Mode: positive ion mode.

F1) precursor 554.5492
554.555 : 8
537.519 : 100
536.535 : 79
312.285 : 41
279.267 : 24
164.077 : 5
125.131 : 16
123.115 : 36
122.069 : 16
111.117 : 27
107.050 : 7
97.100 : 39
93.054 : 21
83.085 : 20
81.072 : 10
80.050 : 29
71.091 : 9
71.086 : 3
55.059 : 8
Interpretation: Ion formula probably C35H72NO3+. RT = 719 s.
Assigned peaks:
  554.555 precursor
  537.519 C35H69O3+ (loss of NH3)
  536.535 C35H70NO2+ (loss of H2O)
  279.267 C19H35O+
  125.131 C9H17+
  111.117 C8H15+
  107.050 C7H7O+
  97.100 C7H13+
  93.054 C3H9O3+
  83.085 C6H11+

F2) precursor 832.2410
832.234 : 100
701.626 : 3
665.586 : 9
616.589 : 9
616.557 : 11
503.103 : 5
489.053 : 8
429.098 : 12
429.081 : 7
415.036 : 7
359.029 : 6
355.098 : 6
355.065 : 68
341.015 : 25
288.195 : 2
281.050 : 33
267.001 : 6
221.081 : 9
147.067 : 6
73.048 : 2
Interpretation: Likely siloxane background ion. RT = 723 s

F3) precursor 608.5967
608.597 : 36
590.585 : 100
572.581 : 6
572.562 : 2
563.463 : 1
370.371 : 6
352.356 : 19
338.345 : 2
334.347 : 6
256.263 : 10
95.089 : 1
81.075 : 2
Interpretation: A weak lead: Cer 39:1;O2, C39H77NO3, [M+H]+. RT = 744 s.
Assigned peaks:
  608.597 precursor
  590.585 C39H76NO2+ (loss of H2O)
  572.581 C39H74NO+ (loss of 2 H2O)
  370.371 C23H48NO2+
  352.356 C23H46NO+
  334.347 C23H44N+
  256.263 C16H34NO+

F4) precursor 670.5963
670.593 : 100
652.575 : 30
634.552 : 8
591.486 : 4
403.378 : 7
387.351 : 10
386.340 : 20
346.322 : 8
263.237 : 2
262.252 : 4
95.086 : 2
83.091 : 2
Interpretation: Ion formula probably C40H80NO6+. A better scan would help confirm this. RT = 711 s.
Assigned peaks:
  670.593 precursor
  403.378 C24H51O4+
  263.237 C18H31O+
  262.252 C18H32N+
  95.086 C7H11+

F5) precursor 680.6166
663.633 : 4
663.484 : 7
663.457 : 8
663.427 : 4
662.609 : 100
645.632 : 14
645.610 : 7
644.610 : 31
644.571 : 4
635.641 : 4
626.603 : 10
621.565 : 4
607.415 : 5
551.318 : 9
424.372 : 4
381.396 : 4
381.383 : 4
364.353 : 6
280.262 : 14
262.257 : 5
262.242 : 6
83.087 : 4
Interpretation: Likely the lipid Cer 42:2;O4 (C42H81NO5, [M+H]+). RT = 727 s.
Assigned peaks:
  662.609 C42H80NO4+ (loss of H2O)
  626.603 C39H80NO4+ (loss of C3H2O)
  280.262 C18H34NO+

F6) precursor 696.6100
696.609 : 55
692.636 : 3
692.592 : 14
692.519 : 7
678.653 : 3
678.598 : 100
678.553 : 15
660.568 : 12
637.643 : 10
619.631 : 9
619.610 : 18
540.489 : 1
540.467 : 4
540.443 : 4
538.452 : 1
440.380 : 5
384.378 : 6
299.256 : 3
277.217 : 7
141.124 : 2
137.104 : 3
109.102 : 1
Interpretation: Ion formula probably C42H82NO6+. A better scan would help confirm this. RT = 704 s.
Assigned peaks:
  696.609 precursor
  678.598 C42H80NO5+ (loss of H2O)
  540.467 C32H62NO5+
  277.217 C18H29O2+

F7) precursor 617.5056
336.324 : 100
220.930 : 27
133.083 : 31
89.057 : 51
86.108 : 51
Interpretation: Ion formula probably C37H70NaO5+. This ion alone may not settle the call. RT = 720 s

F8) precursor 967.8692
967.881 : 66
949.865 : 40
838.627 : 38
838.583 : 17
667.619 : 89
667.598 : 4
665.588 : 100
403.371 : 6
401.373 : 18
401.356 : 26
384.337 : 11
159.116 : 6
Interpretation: Ion formula probably C63H115O6+. RT = 712 s.
Assigned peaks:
  949.865 C63H113O5+ (loss of H2O)
  667.619 C42H83O5+
  665.588 C45H77O3+
  159.116 C12H15+

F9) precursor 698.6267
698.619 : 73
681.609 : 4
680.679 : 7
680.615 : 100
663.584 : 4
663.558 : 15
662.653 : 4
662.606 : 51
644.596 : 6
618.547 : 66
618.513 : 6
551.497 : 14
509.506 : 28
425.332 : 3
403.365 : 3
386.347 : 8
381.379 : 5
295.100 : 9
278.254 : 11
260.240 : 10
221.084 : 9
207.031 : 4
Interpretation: Precursor loses H2O to 680.615, 2 H2O to 662.606. RT = 712 s

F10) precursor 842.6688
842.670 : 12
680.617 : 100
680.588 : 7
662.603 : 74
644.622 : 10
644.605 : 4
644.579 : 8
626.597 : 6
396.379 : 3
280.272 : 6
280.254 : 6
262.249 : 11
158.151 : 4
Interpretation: A weak lead: HexCer 42:2;O4, C48H91NO10, [M+H]+. RT = 704 s.
Assigned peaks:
  842.670 precursor
  680.617 C42H82NO5+
  680.588 C41H78NO6+
  662.603 C42H80NO4+
  644.622 C39H82NO5+
  644.579 C38H78NO6+

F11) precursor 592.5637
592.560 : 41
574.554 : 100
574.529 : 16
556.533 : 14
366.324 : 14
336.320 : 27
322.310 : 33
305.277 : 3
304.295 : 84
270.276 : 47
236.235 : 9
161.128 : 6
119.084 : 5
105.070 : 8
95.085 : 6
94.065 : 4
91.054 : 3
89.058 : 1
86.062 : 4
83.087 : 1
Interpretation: Ion formula C38H74NO3+; adduct and structure open. A better scan would help confirm this. RT = 712 s

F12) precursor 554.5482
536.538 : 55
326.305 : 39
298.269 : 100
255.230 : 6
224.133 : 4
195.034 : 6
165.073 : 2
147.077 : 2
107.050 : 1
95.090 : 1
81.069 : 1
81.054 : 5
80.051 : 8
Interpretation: Ion formula probably C35H72NO3+. A better scan would help confirm this. RT = 712 s

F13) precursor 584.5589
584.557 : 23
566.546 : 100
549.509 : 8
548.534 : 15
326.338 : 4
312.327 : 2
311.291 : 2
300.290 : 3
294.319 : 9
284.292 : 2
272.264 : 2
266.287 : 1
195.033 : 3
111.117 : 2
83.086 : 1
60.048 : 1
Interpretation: Ion formula probably C36H74NO4+. This ion alone may not settle the call. RT = 710 s.
Assigned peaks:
  584.557 precursor
  566.546 C36H72NO3+ (loss of H2O)

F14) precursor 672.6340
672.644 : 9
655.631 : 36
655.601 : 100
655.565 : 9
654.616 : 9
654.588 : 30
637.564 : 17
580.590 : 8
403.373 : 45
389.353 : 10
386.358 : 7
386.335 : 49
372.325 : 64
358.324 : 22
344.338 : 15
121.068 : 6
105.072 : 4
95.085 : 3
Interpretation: Likely inorganic or metal-containing ion. A better scan would help confirm this. RT = 727 s

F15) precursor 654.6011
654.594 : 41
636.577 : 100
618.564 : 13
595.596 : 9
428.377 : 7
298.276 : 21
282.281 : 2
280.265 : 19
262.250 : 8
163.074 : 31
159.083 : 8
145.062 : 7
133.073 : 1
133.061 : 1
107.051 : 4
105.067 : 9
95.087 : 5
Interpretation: Ion formula probably C40H80NO5+. A better scan would help confirm this. RT = 731 s

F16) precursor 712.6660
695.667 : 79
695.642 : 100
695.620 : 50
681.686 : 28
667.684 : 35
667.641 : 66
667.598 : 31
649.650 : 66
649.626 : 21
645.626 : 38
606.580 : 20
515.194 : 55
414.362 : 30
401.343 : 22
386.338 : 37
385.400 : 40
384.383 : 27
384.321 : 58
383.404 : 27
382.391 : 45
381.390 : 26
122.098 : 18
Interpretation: Precursor loses NH3 to 695.642, CH3NO to 667.641. Low-mass fragments fit 122.098 C8H12N+. Formula candidates: C46H86N3O2+, score 0.32. RT = 740 s

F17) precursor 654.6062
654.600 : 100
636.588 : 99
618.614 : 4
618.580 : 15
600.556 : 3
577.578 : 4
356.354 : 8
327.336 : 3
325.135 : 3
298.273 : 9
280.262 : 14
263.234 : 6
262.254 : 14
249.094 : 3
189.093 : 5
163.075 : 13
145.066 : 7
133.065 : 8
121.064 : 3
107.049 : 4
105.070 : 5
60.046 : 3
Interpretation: A weak lead: Cer 40:1;O4, C40H79NO5, [M+H]+. RT = 729 s.
Assigned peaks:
  654.600 precursor
  636.588 C40H78NO4+ (loss of H2O)
  618.580 C40H76NO3+ (loss of 2 H2O)
  356.354 C22H46NO2+
  298.273 C18H36NO2+
  280.262 C18H34NO+
  262.254 C18H32N+
  189.093 C12H13O2+
  163.075 C10H11O2+
  145.066 C10H9O+
  133.065 C9H9O+
  107.049 C7H7O+
  105.070 C8H9+

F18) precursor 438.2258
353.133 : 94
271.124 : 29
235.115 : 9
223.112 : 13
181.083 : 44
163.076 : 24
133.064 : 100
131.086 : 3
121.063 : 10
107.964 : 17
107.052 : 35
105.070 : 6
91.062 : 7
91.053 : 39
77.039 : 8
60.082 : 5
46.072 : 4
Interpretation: Low-mass fragments fit 105.070 C8H9+, 77.039 C6H5+. RT = 719 s

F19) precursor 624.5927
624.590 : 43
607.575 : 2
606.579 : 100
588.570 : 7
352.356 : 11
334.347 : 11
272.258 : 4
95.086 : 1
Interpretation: A weak lead: Cer 39:1;O3, C39H77NO4, [M+H]+. RT = 735 s.
Assigned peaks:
  624.590 precursor
  606.579 C39H76NO3+ (loss of H2O)
  588.570 C39H74NO2+ (loss of 2 H2O)
  352.356 C23H46NO+
  334.347 C23H44N+

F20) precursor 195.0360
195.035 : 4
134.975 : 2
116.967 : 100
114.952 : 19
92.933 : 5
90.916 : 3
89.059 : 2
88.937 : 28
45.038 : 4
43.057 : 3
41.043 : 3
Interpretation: Likely inorganic or metal-containing ion. RT = 746 s

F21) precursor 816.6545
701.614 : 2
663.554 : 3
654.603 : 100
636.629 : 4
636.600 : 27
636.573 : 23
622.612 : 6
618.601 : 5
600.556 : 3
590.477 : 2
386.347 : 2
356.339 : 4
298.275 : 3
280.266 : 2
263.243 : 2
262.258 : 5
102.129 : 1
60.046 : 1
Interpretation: A weak lead: HexCer 40:1;O4, C46H89NO10, [M+H]+. RT = 711 s.
Assigned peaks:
  654.603 C40H80NO5+
  636.573 C43H74NO2+
  622.612 C40H80NO3+
  618.601 C44H76N+

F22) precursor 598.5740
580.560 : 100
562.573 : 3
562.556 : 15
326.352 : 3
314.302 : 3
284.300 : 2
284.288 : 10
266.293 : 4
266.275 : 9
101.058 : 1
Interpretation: Ion formula C37H76NO4+; adduct and structure open. A better scan would help confirm this. RT = 726 s

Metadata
Source given for the study: unidentified soil organisms
MS platform: TripleTOF 5600
Material: soil
Method: positive mode, TripleTOF 5600
Data set: Nitrogen deposition soil samples
